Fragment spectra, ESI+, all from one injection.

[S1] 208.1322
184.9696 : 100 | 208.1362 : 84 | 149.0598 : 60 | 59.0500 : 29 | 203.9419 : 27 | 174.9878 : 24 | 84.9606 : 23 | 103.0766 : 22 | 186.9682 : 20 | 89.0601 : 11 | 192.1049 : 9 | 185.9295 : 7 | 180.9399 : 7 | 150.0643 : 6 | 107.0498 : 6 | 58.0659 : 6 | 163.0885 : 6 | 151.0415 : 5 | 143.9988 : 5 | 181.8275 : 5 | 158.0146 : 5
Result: Neutral losses: C3H9N to 149.0598. Fragments with one fitting formula: 107.0498 C7H7O+, 103.0766 C5H11O2+, 89.0601 C4H9O2+, 59.0500 C3H7O+, 58.0659 C3H8N+. RT = 1.4 min

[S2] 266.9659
140.9949 : 100 (C2H6O5P+) | 168.9896 : 99 (C3H6O6P+ (loss of H3PO4)) | 98.9841 : 25 (H4O4P+) | 248.9558 : 5 (C3H7O9P2+ (loss of H2O)) | 266.9657 : 5 (precursor)
Result: [M+H]+ of C3H8O10P2, probably 2,3-Bisphosphoglyceric acid, O=C(O)C(COP(=O)(O)O)OP(=O)(O)O. RT = 1.4 min.
Candidates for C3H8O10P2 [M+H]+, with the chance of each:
2,3-Bisphosphoglyceric acid, O=C(O)C(COP(=O)(O)O)OP(=O)(O)O 0.76
1,3-Bisphosphoglyceric acid, O=C(OP(=O)(O)O)C(O)COP(=O)(O)O 0.09
(1,2-dihydroxy-3-oxo-3-phosphonooxypropyl)phosphonic acid, O=C(OP(=O)(O)O)C(O)C(O)P(=O)(O)O 0.03
something else 0.12

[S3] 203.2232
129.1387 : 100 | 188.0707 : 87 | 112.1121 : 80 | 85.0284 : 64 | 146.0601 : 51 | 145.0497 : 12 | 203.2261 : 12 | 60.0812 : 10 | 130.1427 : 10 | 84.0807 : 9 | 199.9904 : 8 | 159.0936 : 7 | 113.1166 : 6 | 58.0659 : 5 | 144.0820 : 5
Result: [M+H]+ of C10H26N4, probably Spermine, NCCCNCCCCNCCCN. Some main peaks are unassigned, so the spectrum may be mixed. RT = 1.3 min

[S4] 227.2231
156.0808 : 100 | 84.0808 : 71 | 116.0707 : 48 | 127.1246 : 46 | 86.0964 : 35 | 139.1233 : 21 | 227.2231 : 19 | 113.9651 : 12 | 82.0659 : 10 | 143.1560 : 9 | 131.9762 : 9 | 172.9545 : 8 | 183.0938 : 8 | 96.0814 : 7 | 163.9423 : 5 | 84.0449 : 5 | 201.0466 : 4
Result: Tentative composition C12H27N4+. This spectrum alone may not be enough to confirm it. Some main peaks are unassigned, so the spectrum may be mixed. RT = 1.4 min

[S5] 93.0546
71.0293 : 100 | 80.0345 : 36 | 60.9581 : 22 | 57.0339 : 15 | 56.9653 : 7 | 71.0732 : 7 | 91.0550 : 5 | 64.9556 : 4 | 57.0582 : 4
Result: Composition C3H9O3+; not identified further. Some main peaks are unassigned, so the spectrum may be mixed. RT = 1.4 min

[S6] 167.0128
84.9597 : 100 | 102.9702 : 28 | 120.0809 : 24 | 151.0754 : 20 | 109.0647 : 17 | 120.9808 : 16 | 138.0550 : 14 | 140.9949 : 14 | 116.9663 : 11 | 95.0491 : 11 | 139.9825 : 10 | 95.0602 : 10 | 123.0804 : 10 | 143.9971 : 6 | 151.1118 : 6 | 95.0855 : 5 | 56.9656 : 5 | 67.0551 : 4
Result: Reads as inorganic or metal-containing ion. A better scan would help confirm this. RT = 1.3 min

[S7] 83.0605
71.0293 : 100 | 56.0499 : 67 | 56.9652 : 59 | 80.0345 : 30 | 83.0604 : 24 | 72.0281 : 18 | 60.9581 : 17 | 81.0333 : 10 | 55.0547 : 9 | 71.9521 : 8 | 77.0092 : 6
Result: Neutral losses: HCN to 56.0499. Fragments with one fitting formula: 56.0499 C3H6N+, 55.0547 C4H7+. RT = 1.3 min

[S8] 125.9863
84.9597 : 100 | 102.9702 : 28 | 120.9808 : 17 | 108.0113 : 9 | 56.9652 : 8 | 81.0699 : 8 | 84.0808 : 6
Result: Reads as calcium adduct ion (CaC3H4NO2+). RT = 1.3 min

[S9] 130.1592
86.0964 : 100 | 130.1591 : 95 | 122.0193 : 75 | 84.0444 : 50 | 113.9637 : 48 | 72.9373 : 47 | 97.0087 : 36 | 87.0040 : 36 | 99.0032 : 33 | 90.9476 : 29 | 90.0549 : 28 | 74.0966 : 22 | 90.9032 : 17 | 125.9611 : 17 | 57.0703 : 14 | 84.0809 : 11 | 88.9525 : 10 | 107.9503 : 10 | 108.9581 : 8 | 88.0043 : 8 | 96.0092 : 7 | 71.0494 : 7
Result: Tentative composition C8H20N+. A better scan would help confirm this. Some main peaks are unassigned, so the spectrum may be mixed. RT = 1.3 min

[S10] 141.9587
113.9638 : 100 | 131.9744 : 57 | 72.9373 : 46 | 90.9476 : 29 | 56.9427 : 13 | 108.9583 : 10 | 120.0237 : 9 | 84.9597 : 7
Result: Reads as inorganic or metal-containing ion. RT = 1.3 min

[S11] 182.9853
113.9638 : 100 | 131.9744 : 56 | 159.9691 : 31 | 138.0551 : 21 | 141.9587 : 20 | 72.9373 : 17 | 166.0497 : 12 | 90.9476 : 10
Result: Reads as inorganic or metal-containing ion. RT = 1.4 min

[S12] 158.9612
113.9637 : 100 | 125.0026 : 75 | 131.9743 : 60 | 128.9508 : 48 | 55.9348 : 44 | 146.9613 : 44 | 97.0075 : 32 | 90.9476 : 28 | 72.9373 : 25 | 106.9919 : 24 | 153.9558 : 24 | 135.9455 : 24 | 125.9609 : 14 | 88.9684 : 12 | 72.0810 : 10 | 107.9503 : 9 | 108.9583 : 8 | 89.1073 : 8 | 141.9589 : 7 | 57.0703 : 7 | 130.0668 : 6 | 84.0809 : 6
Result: Reads as inorganic or metal-containing ion. RT = 1.3 min

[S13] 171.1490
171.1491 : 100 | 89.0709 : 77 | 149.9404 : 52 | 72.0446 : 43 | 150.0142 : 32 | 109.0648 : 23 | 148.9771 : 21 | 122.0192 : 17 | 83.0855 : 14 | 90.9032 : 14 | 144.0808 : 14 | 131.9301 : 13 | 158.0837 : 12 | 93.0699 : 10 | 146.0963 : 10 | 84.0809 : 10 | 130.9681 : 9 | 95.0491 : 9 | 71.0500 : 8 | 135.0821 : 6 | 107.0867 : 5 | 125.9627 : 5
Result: Likely formula C9H18N2O ([M+H]+, ion C9H19N2O+). RT = 1.3 min

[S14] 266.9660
140.9949 : 100 (C2H6O5P+) | 168.9896 : 93 (C3H6O6P+ (loss of H3PO4)) | 98.9841 : 25 (H4O4P+) | 248.9556 : 5 (C3H7O9P2+ (loss of H2O)) | 266.9658 : 4 (precursor) | 169.9931 : 4 | 137.0461 : 4
Result: [M+H]+ of C3H8O10P2, probably 2,3-Bisphosphoglyceric acid, O=C(O)C(COP(=O)(O)O)OP(=O)(O)O. RT = 1.2 min.
Candidates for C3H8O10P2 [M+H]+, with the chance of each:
2,3-Bisphosphoglyceric acid, O=C(O)C(COP(=O)(O)O)OP(=O)(O)O 0.77
1,3-Bisphosphoglyceric acid, O=C(OP(=O)(O)O)C(O)COP(=O)(O)O 0.09
(1,2-dihydroxy-3-oxo-3-phosphonooxypropyl)phosphonic acid, O=C(OP(=O)(O)O)C(O)C(O)P(=O)(O)O 0.03
something else 0.11

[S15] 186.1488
109.1012 : 100 (C8H13+ (loss of C2H7NO2)) | 168.1382 : 72 (C10H18NO+ (loss of H2O)) | 186.1490 : 50 (precursor) | 151.1116 : 42 (C10H15O+ (loss of H2O + NH3)) | 60.0448 : 41 (C2H6NO+) | 95.0491 : 36 (C6H7O+ (loss of C4H13NO)) | 88.0215 : 24 | 146.0601 : 23 | 139.1119 : 20 (C9H15O+ (loss of CH5NO)) | 163.9401 : 19 | 123.9455 : 17 | 181.9507 : 16 | 55.9348 : 16 | 85.0284 : 13 (C4H5O2+) | 110.1058 : 11 | 128.9507 : 11 | 98.9842 : 10 | 105.9358 : 10 | 146.9616 : 10 | 113.9637 : 9 | 96.0807 : 9 (C6H10N+ (loss of C4H10O2)) | 94.0653 : 9 (C6H8N+ (loss of C4H12O2))
Result: Likely formula C10H19NO2 ([M+H]+, ion C10H20NO2+). RT = 1.3 min.
Candidates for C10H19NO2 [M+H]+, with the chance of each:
Atagabalin, CC1CC(CN)(CC(=O)O)CC1C 0.44
something else 0.56

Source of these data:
Species: Mus musculus
Instrument: Q-Exactive
Preparation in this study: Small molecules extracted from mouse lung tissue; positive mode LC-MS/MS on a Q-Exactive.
Sample: genotype: LDLR knockout; medium: high-fat diet; material: lung tissue; time: 6 weeks; latitude and longitude as deposited: 32.84 N, 117.26 W; setting: On counter; treatment: air control; method: positive mode LC-MS/MS, Q-Exactive
Study: Mouse Lung Tissue Extract
Keywords: Mouse, Lung
